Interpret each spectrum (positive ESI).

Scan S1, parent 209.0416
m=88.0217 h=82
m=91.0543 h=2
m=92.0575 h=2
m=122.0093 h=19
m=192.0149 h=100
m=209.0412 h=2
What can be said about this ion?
Likely 2-amino-3-(dimethylcarbamothioylsulfanyl)propanoic acid, CN(C)C(=S)SCC(N)C(=O)O (C6H12N2O2S2, [M+H]+). Class: Carboxylic acids and derivatives. Retention time: 0.5 min.
Annotated peaks: m/z 88.0217 C3H6NS+ loss of C3H7NO2S; m/z 122.0093 C3H8NS2+ loss of C3H5NO2; m/z 192.0149 C6H10NO2S2+ loss of NH3; m/z 209.0412 C6H13N2O2S2+ (precursor)
Ranked candidates for C6H12N2O2S2 [M+H]+: 2-amino-3-(dimethylcarbamothioylsulfanyl)propanoic acid, CN(C)C(=S)SCC(N)C(=O)O: 75%; something else: 25%

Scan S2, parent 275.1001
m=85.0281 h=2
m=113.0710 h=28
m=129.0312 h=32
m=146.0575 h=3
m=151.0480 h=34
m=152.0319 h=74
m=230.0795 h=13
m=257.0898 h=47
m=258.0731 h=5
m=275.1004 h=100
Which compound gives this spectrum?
Ion formula probably C12H16N2NaO4+. Retention time: 0.5 min.
Annotated peaks: m/z 113.0710 C5H9N2O+ loss of C7H7NaO3; m/z 129.0312 C7H6NaO+ loss of C5H10N2O3; m/z 151.0480 C5H8N2NaO2+ loss of C7H8O2; m/z 152.0319 C5H7NNaO3+ loss of C7H9NO; m/z 230.0795 C11H13NNaO3+ loss of CH3NO; m/z 257.0898 C12H14N2NaO3+ loss of H2O; m/z 258.0731 C12H13NNaO4+ loss of NH3; m/z 275.1004 C12H16N2NaO4+ (precursor)
Ranked candidates for C12H16N2O4 [M+Na]+: NC(CCC(=O)NCc1ccccc1O)C(=O)O: 21%; NC(CCC(=O)NCc1ccc(O)cc1)C(=O)O: 10%; something else: 69%

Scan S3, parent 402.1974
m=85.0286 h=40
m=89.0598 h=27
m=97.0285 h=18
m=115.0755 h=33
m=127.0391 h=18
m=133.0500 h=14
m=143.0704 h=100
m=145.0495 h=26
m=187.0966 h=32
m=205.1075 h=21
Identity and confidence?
Likely formula C15H28O11 ([M+NH4]+, ion C15H32NO11+). Retention time: 0.5 min.
Annotated peaks: m/z 85.0286 C4H5O2+; m/z 89.0598 C4H9O2+; m/z 97.0285 C5H5O2+; m/z 115.0755 C6H11O2+; m/z 127.0391 C6H7O3+; m/z 133.0500 C5H9O4+; m/z 143.0704 C7H11O3+; m/z 145.0495 C6H9O4+; m/z 187.0966 C9H15O4+; m/z 205.1075 C9H17O5+ loss of C6H15NO6

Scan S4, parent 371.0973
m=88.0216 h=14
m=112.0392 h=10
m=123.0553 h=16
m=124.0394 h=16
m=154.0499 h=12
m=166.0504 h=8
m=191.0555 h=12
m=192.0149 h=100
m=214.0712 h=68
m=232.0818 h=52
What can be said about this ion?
Fragments with one fitting formula: 154.0499 C7H8NO3+, 124.0394 C6H6NO2+, 123.0553 C6H7N2O+, 112.0392 C5H6NO2+. Ranked ion formulas (unconfirmed): C13H21N2NaO7P+ (88% of fragment height). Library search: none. Retention time: 0.5 min.

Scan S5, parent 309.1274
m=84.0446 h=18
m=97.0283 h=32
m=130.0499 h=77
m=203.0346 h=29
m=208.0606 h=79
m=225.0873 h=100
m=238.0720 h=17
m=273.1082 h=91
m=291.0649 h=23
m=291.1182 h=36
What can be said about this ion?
Fragments with one fitting formula: 130.0499 C5H8NO3+, 97.0283 C5H5O2+, 84.0446 C4H6NO+. Possible markers: 84.0446 (glutamate or glutamine fragment). No confident formula. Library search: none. Retention time: 0.5 min.

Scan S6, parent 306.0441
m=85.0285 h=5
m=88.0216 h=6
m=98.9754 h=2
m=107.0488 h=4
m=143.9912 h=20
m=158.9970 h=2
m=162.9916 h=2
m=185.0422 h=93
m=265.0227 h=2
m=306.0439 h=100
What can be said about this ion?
Likely CN(C)C(=S)SC1OC(CO)C(O)C(O)C1O (C9H17NO5S2, [M+Na]+). Retention time: 0.6 min.
Annotated peaks: m/z 85.0285 C4H5O2+; m/z 88.0216 C3H6NS+; m/z 107.0488 C7H7O+ loss of C2H10NNaO4S2; m/z 143.9912 C3H7NNaS2+ loss of C6H10O5; m/z 306.0439 C9H17NNaO5S2+ (precursor)
Ranked candidates for C9H17NO5S2 [M+Na]+: CN(C)C(=S)SC1OC(CO)C(O)C(O)C1O: 74%; something else: 26%

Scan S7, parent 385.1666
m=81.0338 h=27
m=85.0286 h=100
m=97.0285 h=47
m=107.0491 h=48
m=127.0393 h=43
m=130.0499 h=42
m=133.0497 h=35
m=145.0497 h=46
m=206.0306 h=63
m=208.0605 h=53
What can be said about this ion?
Fragments with one fitting formula: 145.0497 C6H9O4+, 133.0497 C5H9O4+, 130.0499 C5H8NO3+, 127.0393 C6H7O3+, 107.0491 C7H7O+, 97.0285 C5H5O2+, 85.0286 C4H5O2+, 81.0338 C5H5O+. No confident formula. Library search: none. Retention time: 0.6 min.

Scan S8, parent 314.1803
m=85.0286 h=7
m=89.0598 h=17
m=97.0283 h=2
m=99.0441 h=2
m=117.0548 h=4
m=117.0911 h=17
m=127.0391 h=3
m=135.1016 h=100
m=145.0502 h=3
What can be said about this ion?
Ion formula probably C12H28NO8+. Retention time: 0.6 min.
Annotated peaks: m/z 85.0286 C4H5O2+; m/z 89.0598 C4H9O2+; m/z 117.0911 C6H13O2+ loss of C6H15NO6; m/z 135.1016 C6H15O3+ loss of C6H13NO5

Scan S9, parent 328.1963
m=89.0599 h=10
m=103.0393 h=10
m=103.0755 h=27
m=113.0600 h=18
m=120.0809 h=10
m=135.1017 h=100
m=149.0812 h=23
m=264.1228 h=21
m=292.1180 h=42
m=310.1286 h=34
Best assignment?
Fragments with one fitting formula: 149.0812 C6H13O4+, 135.1017 C6H15O3+, 120.0809 C8H10N+, 113.0600 C6H9O2+, 103.0755 C5H11O2+, 103.0393 C4H7O3+, 89.0599 C4H9O2+. No confident formula. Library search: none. Retention time: 0.6 min.

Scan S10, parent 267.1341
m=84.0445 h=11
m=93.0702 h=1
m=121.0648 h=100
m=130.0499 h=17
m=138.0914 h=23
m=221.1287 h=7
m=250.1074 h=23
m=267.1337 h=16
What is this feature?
Likely gamma-glutamyltyramine, NC(CCC(=O)NCCc1ccc(O)cc1)C(=O)O (C13H18N2O4, [M+H]+). Class: Carboxylic acids and derivatives. Retention time: 0.9 min.
Annotated peaks: m/z 84.0445 C4H6NO+ loss of C9H13NO3; m/z 121.0648 C8H9O+ loss of C5H10N2O3; m/z 130.0499 C5H8NO3+ loss of C8H11NO; m/z 138.0914 C8H12NO+ loss of C5H7NO3; m/z 221.1287 C12H17N2O2+ loss of CH2O2; m/z 250.1074 C13H16NO4+ loss of NH3; m/z 267.1337 C13H19N2O4+ (precursor)
Ranked candidates for C13H18N2O4 [M+H]+: gamma-glutamyltyramine, NC(CCC(=O)NCCc1ccc(O)cc1)C(=O)O: 72%; NC(=O)CCC(NCCc1ccc(O)cc1)C(=O)O: 3%; something else: 25%

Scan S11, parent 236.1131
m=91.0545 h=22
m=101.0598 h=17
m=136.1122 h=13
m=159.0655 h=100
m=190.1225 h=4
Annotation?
[M+NH4]+ of C9H14O6; probably triacetin, CC(=O)OCC(COC(C)=O)OC(C)=O or a near isomer. Retention time: 1.0 min.
Annotated peaks: m/z 91.0545 C7H7+ loss of C2H11NO6; m/z 101.0598 C5H9O2+ loss of C4H9NO4; m/z 159.0655 C7H11O4+ loss of C2H7NO2
Ranked candidates for C9H14O6 [M+NH4]+: triacetin, CC(=O)OCC(COC(C)=O)OC(C)=O: 43%; 1,1-diacetyloxypropan-2-yl acetate, CC(=O)OC(C)C(OC(C)=O)OC(C)=O: 4%; something else: 53%

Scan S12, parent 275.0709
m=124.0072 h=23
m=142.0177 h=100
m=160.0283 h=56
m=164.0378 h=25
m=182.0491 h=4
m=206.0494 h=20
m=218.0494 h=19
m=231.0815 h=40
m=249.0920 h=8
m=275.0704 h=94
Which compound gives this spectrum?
Probably not a sample metabolite as such: calcium adduct ion, CaC12H15N2O3+. Retention time: 1.1 min.

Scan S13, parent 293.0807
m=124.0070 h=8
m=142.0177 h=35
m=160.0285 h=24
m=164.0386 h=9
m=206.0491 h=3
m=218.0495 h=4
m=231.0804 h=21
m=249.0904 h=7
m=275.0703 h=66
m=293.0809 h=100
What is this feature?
Probably not a sample metabolite as such: calcium adduct ion, CaC12H17N2O4+. Retention time: 1.1 min.

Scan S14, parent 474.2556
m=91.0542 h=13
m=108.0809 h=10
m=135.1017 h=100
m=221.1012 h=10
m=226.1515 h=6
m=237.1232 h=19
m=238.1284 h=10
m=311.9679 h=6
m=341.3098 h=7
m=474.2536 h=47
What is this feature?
Fragments with one fitting formula: 135.1017 C6H15O3+, 108.0809 C7H10N+, 91.0542 C7H7+. No confident formula. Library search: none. Retention time: 1.1 min.

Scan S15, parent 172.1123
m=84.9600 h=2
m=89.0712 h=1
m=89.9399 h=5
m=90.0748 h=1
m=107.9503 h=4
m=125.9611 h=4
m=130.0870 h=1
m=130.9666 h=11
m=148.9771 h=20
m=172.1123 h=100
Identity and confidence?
Reads as inorganic or metal-containing ion. Retention time: 1.1 min.

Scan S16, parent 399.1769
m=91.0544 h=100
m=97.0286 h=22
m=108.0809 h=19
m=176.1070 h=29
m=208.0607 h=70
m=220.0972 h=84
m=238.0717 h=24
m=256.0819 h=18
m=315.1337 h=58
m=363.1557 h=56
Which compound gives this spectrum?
Reads as metal adduct ion. Retention time: 1.2 min.

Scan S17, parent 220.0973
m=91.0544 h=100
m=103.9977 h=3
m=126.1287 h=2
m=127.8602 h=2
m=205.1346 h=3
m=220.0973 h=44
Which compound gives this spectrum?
Composition C12H14NO3+; not identified further. This scan alone may not settle the call. Retention time: 1.4 min.
Annotated peaks: m/z 91.0544 C7H7+ loss of C5H7NO3; m/z 220.0973 C12H14NO3+ (precursor)

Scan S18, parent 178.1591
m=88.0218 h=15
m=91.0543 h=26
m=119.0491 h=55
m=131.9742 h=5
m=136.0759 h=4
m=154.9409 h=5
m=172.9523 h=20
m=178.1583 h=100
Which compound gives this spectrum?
Fragments with one fitting formula: 91.0543 C7H7+. Possible markers: 91.0543 (benzyl or tropylium). No confident formula. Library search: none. Retention time: 1.4 min.

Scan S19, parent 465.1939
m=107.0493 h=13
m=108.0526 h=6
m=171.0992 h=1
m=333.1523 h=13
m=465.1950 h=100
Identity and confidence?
Likely formula C18H34O12 ([M+Na]+, ion C18H34NaO12+). This ion alone may not settle the call. Retention time: 1.6 min.
Annotated peaks: m/z 107.0493 C7H7O+; m/z 171.0992 C7H16NaO3+; m/z 333.1523 C13H26NaO8+ loss of C5H8O4; m/z 465.1950 C18H34NaO12+ (precursor)

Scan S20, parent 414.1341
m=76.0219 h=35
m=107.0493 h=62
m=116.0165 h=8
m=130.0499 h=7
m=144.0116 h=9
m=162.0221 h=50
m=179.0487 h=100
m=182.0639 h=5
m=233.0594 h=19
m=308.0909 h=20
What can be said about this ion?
Tentatively S-(4-Hydroxybenzyl)glutathione, NC(CCC(=O)NC(CSCc1ccc(O)cc1)C(=O)NCC(=O)O)C(=O)O or a related isomer (C17H23N3O7S, [M+H]+). Class: Carboxylic acids and derivatives. Retention time: 1.6 min.
Annotated peaks: m/z 76.0219 C2H6NS+; m/z 107.0493 C7H7O+; m/z 116.0165 C4H6NOS+; m/z 130.0499 C5H8NO3+; m/z 144.0116 C5H6NO2S+; m/z 162.0221 C5H8NO3S+; m/z 182.0639 C9H12NOS+; m/z 308.0909 C10H18N3O6S+ loss of C7H6O
Ranked candidates for C17H23N3O7S [M+H]+: S-(4-Hydroxybenzyl)glutathione, NC(CCC(=O)NC(CSCc1ccc(O)cc1)C(=O)NCC(=O)O)C(=O)O: 17%; NC(CCC(=O)NC(CSCc1ccccc1O)C(=O)NCC(=O)O)C(=O)O: 3%; something else: 80%

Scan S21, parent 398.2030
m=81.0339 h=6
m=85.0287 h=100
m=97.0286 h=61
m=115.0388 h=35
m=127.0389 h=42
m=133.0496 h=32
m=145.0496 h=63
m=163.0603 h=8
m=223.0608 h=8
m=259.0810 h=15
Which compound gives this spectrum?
Tentatively C=C(C)CCOC1OC(COC2OCC(O)C(O)C2O)C(O)C(O)C1O or a related isomer (C16H28O10, [M+NH4]+). Class: Fatty Acyls. Retention time: 1.8 min.
Annotated peaks: m/z 81.0339 C5H5O+; m/z 85.0287 C4H5O2+; m/z 97.0286 C5H5O2+; m/z 115.0388 C5H7O3+; m/z 127.0389 C6H7O3+; m/z 133.0496 C5H9O4+; m/z 145.0496 C6H9O4+; m/z 163.0603 C6H11O5+
Ranked candidates for C16H28O10 [M+NH4]+: C=C(C)CCOC1OC(COC2OCC(O)C(O)C2O)C(O)C(O)C1O: 8%; C=C(C)CCOC1OC(COC2OC(CO)C(O)C2O)C(O)C(O)C1O: 5%; CCC=CCOC1OC(COC2OCC(O)C(O)C2O)C(O)C(O)C1O: 5%; something else: 82%

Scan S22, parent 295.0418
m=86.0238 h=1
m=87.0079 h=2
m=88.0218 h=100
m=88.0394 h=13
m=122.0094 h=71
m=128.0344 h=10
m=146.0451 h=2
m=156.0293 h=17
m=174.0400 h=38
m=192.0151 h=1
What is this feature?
Ion formula probably C9H15N2O5S2+. This ion alone may not settle the call. Retention time: 1.9 min.
Annotated peaks: m/z 88.0218 C3H6NS+; m/z 88.0394 C3H6NO2+; m/z 128.0344 C5H6NO3+ loss of C4H9NO2S2; m/z 156.0293 C6H6NO4+ loss of C3H9NOS2

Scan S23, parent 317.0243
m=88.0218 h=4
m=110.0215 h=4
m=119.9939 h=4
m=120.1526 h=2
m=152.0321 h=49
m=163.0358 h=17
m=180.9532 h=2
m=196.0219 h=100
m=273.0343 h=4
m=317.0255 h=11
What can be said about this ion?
Ion formula probably C9H14N2NaO5S2+. Class: Carboxylic acids and derivatives. Retention time: 1.9 min.
Annotated peaks: m/z 152.0321 C5H7NNaO3+ loss of C4H7NO2S2; m/z 317.0255 C9H14N2NaO5S2+ (precursor)

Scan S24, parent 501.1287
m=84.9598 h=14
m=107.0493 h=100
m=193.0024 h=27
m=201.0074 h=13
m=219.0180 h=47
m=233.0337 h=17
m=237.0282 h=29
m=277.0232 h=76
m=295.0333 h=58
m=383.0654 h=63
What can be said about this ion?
Reads as metal adduct ion. Retention time: 1.9 min.

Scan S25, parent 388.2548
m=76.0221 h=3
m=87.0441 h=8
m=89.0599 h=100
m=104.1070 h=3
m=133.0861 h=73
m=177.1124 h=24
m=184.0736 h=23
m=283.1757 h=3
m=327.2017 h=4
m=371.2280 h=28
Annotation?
Likely Octaethylene glycol, OCCOCCOCCOCCOCCOCCOCCOCCO (C16H34O9, [M+NH4]+). Class: Organooxygen compounds. Retention time: 2.0 min.
Annotated peaks: m/z 87.0441 C4H7O2+; m/z 89.0599 C4H9O2+; m/z 133.0861 C6H13O3+; m/z 177.1124 C8H17O4+; m/z 184.0736 C9H12O4+•; m/z 327.2017 C14H31O8+ loss of C2H7NO; m/z 371.2280 C16H35O9+ loss of NH3
Ranked candidates for C16H34O9 [M+NH4]+: Octaethylene glycol, OCCOCCOCCOCCOCCOCCOCCOCCO: 90%; something else: 10%

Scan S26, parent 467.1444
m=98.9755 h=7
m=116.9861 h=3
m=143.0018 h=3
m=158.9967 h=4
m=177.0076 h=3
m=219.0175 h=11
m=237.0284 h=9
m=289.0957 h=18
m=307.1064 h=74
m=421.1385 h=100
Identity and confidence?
Reads as metal adduct ion. Retention time: 2.0 min.

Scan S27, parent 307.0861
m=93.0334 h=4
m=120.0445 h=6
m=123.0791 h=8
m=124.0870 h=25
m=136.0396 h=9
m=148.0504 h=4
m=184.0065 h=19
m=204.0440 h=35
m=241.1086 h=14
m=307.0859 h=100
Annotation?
Likely Cc1cc(C)nc(NS(=O)(=O)c2ccc(NC=O)cc2)n1 (C13H14N4O3S, [M+H]+). Class: Benzene and substituted derivatives. Retention time: 2.0 min.
Annotated peaks: m/z 93.0334 C6H5O+; m/z 120.0445 C7H6NO+ loss of C6H9N3O2S; m/z 123.0791 C6H9N3+•; m/z 124.0870 C6H10N3+ loss of C7H5NO3S; m/z 136.0396 C7H6NO2+ loss of C6H9N3OS; m/z 148.0504 C7H6N3O+ loss of C6H9NO2S; m/z 184.0065 C7H6NO3S+ loss of C6H9N3; m/z 204.0440 C6H10N3O3S+ loss of C7H5N; m/z 241.1086 C13H13N4O+ loss of H2O2S; m/z 307.0859 C13H15N4O3S+ (precursor)
Ranked candidates for C13H14N4O3S [M+H]+: Cc1cc(C)nc(NS(=O)(=O)c2ccc(NC=O)cc2)n1: 73%; something else: 27%

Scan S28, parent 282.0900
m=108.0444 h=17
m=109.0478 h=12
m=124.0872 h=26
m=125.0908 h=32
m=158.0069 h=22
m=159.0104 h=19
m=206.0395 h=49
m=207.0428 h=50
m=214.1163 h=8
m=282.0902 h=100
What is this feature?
Fragments with one fitting formula: 124.0872 C6H10N3+, 108.0444 C6H6NO+. No confident formula. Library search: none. Retention time: 2.0 min.

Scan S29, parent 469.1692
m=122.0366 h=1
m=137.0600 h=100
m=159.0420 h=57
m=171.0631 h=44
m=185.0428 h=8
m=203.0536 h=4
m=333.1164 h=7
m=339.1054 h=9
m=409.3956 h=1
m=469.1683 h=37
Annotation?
[M+Na]+ of C20H30O11; probably CCC(C)(O)C(O)C(=O)OCc1ccc(OC2OC(CO)C(O)C(O)C2O)c(OC)c1 or a near isomer. Class: Organooxygen compounds. Retention time: 2.0 min.
Annotated peaks: m/z 137.0600 C8H9O2+; m/z 159.0420 C8H8NaO2+; m/z 171.0631 C6H12NaO4+; m/z 185.0428 C6H10NaO5+; m/z 333.1164 C12H22NaO9+ loss of C8H8O2; m/z 339.1054 C14H20NaO8+ loss of C6H10O3; m/z 469.1683 C20H30NaO11+ (precursor)
Ranked candidates for C20H30O11 [M+Na]+: CCC(C)(O)C(O)C(=O)OCc1ccc(OC2OC(CO)C(O)C(O)C2O)c(OC)c1: 23%; something else: 77%

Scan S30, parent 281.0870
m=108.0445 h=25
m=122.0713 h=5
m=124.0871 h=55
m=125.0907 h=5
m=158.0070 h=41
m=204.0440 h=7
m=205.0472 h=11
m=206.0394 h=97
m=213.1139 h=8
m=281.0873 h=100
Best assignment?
Fragments with one fitting formula: 124.0871 C6H10N3+, 122.0713 C6H8N3+, 108.0445 C6H6NO+. No confident formula. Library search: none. Retention time: 2.0 min.

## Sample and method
Species: Cucumis melo
MS platform: Q Exactive
Preparation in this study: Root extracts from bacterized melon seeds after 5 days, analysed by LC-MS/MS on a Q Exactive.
Treatment: uninoculated control
Setting: root position: extremo
Material: seed root
Time: 5 days
Project: Bacterized roots 3
Keywords: bacterial interactions
Repository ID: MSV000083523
